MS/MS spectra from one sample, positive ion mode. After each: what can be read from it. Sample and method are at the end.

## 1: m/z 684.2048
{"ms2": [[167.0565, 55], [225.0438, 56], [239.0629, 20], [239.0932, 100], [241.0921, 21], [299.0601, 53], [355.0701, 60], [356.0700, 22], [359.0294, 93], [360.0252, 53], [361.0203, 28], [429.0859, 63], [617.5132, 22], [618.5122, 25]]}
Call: Likely siloxane background ion. (p = 0.95). Retention time: 10.3 min.

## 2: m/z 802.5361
{"ms2": [[146.9784, 72], [147.9882, 9], [184.0346, 8], [184.0726, 100], [200.9523, 10], [226.9524, 24], [597.4985, 29], [619.4695, 55], [620.4690, 32], [621.4755, 10], [743.4569, 28, "C43H68O8P+ (C3H9N lost)"], [744.4652, 15, "C42H67NO8P+ (C4H10 lost)"], [745.4660, 7], [802.5382, 25, "C46H77NO8P+ precursor"]]}
Call: Likely the lipid PC 38:8 (C46H76NO8P, [M+H]+). (p = 0.70). Retention time: 9.3 min.

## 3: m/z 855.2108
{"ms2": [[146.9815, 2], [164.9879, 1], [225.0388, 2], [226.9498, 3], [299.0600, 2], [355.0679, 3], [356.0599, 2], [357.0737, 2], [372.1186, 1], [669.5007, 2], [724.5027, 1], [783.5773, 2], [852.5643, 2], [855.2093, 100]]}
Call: Tentative composition C42H40NaO18+. A better scan would help confirm this. Retention time: 9.3 min.

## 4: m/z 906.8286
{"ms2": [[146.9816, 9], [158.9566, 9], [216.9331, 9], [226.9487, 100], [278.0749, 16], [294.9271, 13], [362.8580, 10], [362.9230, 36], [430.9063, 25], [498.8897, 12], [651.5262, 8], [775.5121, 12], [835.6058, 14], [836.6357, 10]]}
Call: Probably not a sample metabolite as such: salt cluster ion, C13H13O26Na14+. A better scan would help confirm this. (p = 0.88). Retention time: 10.5 min.

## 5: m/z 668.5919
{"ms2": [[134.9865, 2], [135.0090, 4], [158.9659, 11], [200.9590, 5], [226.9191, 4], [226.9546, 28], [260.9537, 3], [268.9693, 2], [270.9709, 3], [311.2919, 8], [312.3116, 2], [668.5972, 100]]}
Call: Tentative composition C44H78NO3+. A better scan would help confirm this. Retention time: 10.7 min.

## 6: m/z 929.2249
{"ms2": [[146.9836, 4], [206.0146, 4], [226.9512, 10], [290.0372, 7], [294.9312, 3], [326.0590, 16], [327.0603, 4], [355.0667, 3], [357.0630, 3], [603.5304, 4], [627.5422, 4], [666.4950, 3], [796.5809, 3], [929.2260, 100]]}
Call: Likely siloxane background ion. A better scan would help confirm this. (p = 0.93). Retention time: 9.7 min.

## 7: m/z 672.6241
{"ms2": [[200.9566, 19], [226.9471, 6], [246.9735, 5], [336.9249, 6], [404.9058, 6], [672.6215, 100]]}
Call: Likely inorganic or metal-containing ion. A better scan would help confirm this. (p = 0.77). Retention time: 9.6 min.

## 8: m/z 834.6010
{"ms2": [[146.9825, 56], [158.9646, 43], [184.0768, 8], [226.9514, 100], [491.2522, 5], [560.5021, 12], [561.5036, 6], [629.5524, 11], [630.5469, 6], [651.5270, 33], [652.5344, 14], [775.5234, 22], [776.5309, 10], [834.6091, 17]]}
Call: Tentative composition C48H85NO8P+. A better scan would help confirm this. Some main peaks are unassigned, so the spectrum may be mixed. Retention time: 9.4 min.

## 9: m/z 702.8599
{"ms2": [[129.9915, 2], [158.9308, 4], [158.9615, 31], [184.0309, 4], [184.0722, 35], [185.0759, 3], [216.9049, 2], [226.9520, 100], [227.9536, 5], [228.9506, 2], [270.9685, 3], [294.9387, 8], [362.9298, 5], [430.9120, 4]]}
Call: Probably not a sample metabolite as such: salt cluster ion, C7H14O21P2Na9+. A better scan would help confirm this. (p = 0.79). Retention time: 10.3 min.

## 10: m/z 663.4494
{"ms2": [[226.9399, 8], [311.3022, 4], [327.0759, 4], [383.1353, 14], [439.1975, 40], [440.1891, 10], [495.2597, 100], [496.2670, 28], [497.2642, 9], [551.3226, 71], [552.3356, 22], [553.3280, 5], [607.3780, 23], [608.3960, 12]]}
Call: Ion formula C42H64O4P+; adduct and structure open. A better scan would help confirm this. Some main peaks are unassigned, so the spectrum may be mixed. Retention time: 9.8 min.

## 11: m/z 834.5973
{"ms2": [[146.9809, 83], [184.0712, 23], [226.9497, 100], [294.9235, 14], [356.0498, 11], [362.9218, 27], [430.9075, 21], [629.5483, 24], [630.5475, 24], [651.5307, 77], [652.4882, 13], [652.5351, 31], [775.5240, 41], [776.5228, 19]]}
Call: Tentative composition C48H85NO8P+. A better scan would help confirm this. Retention time: 10.1 min.

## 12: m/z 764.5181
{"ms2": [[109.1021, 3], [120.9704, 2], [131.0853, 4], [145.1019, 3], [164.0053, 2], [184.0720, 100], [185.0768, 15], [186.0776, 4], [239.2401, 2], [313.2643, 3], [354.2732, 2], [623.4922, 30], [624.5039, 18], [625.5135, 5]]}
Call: Ion formula C43H75NO8P+; adduct and structure open. A better scan would help confirm this. (p = 0.96). Retention time: 9.1 min.

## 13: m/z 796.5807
{"ms2": [[146.9812, 56], [184.0721, 100], [185.0787, 5], [226.9470, 4], [542.4798, 7], [591.5325, 11, "C38H71O4+"], [603.5477, 4], [613.5035, 15], [614.5067, 7], [666.4730, 8], [737.5057, 15, "C42H74O8P+ (C3H9N lost)"], [738.4949, 11], [749.5052, 6], [796.5744, 17, "C45H83NO8P+ precursor"]]}
Call: Likely formula C45H82NO8P ([M+H]+, ion C45H83NO8P+). A better scan would help confirm this. (p = 0.78). Retention time: 9.1 min.

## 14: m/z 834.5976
{"ms2": [[146.9818, 100, "C2H5NaO4P+"], [158.9633, 8], [184.0716, 26], [200.9503, 7], [226.9494, 52], [629.5485, 18], [630.5586, 9], [651.5285, 44], [652.5272, 14], [653.5277, 9], [775.4340, 8], [775.5355, 36], [776.5424, 13], [834.5876, 25, "C46H86NNaO8P+ precursor"]]}
Call: Likely formula C46H86NO8P ([M+Na]+, ion C46H86NNaO8P+). (p = 0.76). Retention time: 9.6 min.

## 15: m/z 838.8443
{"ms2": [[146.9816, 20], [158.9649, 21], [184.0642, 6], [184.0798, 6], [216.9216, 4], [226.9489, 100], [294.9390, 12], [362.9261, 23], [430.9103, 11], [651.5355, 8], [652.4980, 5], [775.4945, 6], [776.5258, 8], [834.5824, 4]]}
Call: Probably not a sample metabolite as such: salt cluster ion, C12H8O20F6Na11+. (p = 0.89). Retention time: 10.5 min.

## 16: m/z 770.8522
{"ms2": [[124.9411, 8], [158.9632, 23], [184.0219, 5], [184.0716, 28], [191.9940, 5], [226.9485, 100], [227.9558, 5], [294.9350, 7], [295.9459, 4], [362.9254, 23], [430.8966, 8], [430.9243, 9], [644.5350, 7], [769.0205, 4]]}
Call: Probably not a sample metabolite as such: salt cluster ion, C11H7O18F6Na10+. (p = 0.90). Retention time: 10.4 min.

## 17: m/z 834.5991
{"ms2": [[146.9828, 100], [158.9653, 37], [184.0720, 14], [226.9522, 85], [560.5015, 16], [629.5497, 22], [630.5635, 13], [651.5300, 61], [652.5361, 24], [653.5371, 9], [775.5209, 33, "C43H77NaO8P+ (C3H9N lost)"], [776.4540, 8], [776.5293, 23], [834.5888, 35, "C46H86NNaO8P+ precursor"]]}
Call: Tentatively the lipid PC O-38:4;O (C46H86NO8P, [M+Na]+). A better scan would help confirm this. (p = 0.64). Retention time: 9.4 min.

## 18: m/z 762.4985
{"ms2": [[120.9660, 7], [158.9659, 6], [164.0089, 18], [184.0728, 100], [185.0762, 11], [200.9448, 6], [216.9212, 6], [226.9511, 24], [313.2742, 6, "C19H37O3+"], [352.8973, 7], [600.5005, 7], [621.4912, 15], [622.4867, 10, "C40H64NO4+ (CH10NaO4P lost)"], [623.5051, 6]]}
Call: Tentative composition C41H74NNaO8P+. (p = 0.64). Retention time: 10.0 min.

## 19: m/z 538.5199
{"ms2": [[200.9511, 18], [216.9198, 5], [252.2656, 18], [253.2716, 5], [256.2573, 11], [264.2666, 100, "C18H34N+"], [265.2611, 16], [266.2622, 5], [266.2899, 6], [282.2740, 22], [283.2721, 5], [284.2632, 8], [284.2959, 14, "C18H38NO+"], [522.5267, 11]]}
Call: Likely the lipid Cer 34:1;O2 (C34H67NO3, [M+H]+). (p = 0.82). Retention time: 9.5 min.

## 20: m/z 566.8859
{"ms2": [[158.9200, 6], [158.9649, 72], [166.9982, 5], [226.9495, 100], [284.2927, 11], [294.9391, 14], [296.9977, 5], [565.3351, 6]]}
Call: Likely inorganic or metal-containing ion. (p = 0.80). Retention time: 9.7 min.

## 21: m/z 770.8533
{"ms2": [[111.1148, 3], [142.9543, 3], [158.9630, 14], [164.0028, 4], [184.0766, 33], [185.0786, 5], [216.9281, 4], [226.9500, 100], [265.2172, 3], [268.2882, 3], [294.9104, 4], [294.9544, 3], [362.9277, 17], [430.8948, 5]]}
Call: Probably not a sample metabolite as such: salt cluster ion, C11H7O18F6Na10+. A better scan would help confirm this. (p = 0.88). Retention time: 10.2 min.

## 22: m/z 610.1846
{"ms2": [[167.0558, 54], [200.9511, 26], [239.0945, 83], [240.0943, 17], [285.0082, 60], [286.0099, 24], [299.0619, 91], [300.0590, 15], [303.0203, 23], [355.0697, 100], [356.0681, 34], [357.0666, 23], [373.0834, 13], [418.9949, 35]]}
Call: Likely siloxane background ion. (p = 0.95). Retention time: 9.8 min.

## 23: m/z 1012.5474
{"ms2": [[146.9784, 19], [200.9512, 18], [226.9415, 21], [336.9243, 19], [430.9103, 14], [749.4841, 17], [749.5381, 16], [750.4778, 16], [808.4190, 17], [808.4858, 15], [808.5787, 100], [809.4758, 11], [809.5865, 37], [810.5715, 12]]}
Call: Tentative composition C53H84NNaO14P+. A better scan would help confirm this. Retention time: 10.1 min.

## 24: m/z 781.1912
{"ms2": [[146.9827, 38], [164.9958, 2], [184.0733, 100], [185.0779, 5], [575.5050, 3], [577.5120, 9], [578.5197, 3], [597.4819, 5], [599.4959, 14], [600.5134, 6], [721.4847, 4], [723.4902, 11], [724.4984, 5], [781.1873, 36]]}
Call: Likely siloxane background ion. A better scan would help confirm this. (p = 0.93). Retention time: 8.9 min.

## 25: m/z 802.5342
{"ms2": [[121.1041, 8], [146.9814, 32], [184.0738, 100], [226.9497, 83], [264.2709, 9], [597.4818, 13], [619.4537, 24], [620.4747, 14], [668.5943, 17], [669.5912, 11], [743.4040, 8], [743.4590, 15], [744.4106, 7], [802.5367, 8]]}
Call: Likely formula C46H78NO9P ([M+H-H2O]+, ion C46H77NO8P+). Retention time: 10.6 min.

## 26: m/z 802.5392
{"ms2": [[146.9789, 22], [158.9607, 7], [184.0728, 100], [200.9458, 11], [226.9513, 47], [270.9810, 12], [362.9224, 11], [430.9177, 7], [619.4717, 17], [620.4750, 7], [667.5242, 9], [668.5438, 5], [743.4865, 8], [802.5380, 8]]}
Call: Likely formula C46H78NO9P ([M+H-H2O]+, ion C46H77NO8P+). (p = 0.76). Retention time: 10.4 min.

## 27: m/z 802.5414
{"ms2": [[146.9820, 9, "C2H5NaO4P+"], [184.0394, 10, "C11H6NO2+"], [184.0720, 100], [185.0809, 7, "C9H13O4+"], [226.9549, 57], [294.9379, 9], [362.9059, 16], [619.4543, 12], [619.4829, 10], [620.4763, 15], [667.4996, 6], [743.4728, 14], [744.4722, 10], [802.5438, 23, "C44H78NNaO8P+ precursor"]]}
Call: Tentative composition C44H78NNaO8P+. Likely class: Glycerophospholipids. A better scan would help confirm this. (p = 0.87). Retention time: 10.4 min.

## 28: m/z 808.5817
{"ms2": [[146.9824, 63], [164.9945, 4, "C4H6O5P+"], [184.0728, 100], [185.0770, 5], [465.2289, 4], [603.5294, 15], [604.5389, 7], [625.5169, 36], [626.5242, 16], [627.5272, 4], [749.5101, 30, "C43H74O8P+ (C3H9N lost)"], [750.4960, 6], [750.5273, 6], [808.5756, 27, "C46H83NO8P+ precursor"]]}
Call: Likely the lipid PC 38:5 (C46H82NO8P, [M+H]+). A better scan would help confirm this. (p = 0.71). Retention time: 9.9 min.

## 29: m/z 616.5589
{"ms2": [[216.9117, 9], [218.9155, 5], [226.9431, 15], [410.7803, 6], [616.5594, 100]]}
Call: Tentative composition C40H74NO3+. A better scan would help confirm this. Retention time: 10.7 min.

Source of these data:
Source given for the study: animalia
Mass spectrometer: maXis
Preparation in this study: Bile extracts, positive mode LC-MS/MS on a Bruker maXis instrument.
Method: positive mode LC-MS/MS, maXis
Material: bile
Study: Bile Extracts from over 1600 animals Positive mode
